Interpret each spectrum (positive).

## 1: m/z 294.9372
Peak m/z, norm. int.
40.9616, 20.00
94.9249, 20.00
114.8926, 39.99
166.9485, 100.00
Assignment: Reads as inorganic or metal-containing ion. Estimated probability 0.65. Eluted at 243 s.

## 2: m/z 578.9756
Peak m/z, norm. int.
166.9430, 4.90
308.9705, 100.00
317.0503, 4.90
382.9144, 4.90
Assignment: Reads as inorganic or metal-containing ion. Estimated probability 0.65. Eluted at 243 s.

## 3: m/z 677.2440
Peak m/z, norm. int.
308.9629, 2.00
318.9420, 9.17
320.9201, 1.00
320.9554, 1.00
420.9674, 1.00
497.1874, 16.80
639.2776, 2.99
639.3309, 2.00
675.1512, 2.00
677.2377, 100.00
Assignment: Formula candidates: C26H46O18P+ 0.27; C30H47O13P2+ 0.11. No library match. Eluted at 242 s.

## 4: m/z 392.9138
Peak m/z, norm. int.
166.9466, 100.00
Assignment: Reads as inorganic or metal-containing ion. Estimated probability 0.80. Eluted at 244 s.

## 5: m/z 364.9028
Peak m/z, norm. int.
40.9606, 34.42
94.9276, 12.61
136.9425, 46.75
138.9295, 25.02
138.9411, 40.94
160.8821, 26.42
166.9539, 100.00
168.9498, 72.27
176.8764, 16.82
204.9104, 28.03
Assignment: Reads as inorganic or metal-containing ion. A better scan would help confirm this. Estimated probability 0.78. Eluted at 244 s.

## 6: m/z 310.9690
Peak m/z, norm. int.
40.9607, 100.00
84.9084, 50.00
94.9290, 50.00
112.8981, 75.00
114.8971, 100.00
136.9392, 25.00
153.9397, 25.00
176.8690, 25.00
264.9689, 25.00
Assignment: Reads as inorganic or metal-containing ion. Estimated probability 0.65. Eluted at 243 s.

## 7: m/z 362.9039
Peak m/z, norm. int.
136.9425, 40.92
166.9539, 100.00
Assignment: Reads as inorganic or metal-containing ion. Estimated probability 0.80. Eluted at 244 s.

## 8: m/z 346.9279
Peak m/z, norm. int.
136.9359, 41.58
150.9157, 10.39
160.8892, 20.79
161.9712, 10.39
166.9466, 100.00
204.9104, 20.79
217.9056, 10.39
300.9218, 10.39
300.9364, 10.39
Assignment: Reads as inorganic or metal-containing ion. Estimated probability 0.80. Eluted at 244 s.

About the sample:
Source: Homo sapiens
Instrument: ABI Sciex 6600 TripleTOF
Sample: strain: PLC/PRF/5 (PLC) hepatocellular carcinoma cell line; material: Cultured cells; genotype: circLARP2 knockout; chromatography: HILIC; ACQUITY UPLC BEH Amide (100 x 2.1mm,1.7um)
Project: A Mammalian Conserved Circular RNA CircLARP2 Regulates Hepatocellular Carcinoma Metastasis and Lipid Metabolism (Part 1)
